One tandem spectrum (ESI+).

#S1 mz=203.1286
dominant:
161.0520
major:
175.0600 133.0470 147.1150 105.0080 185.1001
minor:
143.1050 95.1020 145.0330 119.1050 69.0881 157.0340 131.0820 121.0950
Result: The ion is C10H19O4+. Possibly formed in the source. Some main peaks are unassigned, so the spectrum may be mixed. RT = 0.0 min

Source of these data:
Species: Homo sapiens
Acquired on: Orbitrap Eclipse
Method: MS/MS in quadrupole linear ion trap
Material: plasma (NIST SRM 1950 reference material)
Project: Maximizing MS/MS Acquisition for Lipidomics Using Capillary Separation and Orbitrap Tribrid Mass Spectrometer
Keywords: lipidomics, nanoLC, tribrid instrument
MassIVE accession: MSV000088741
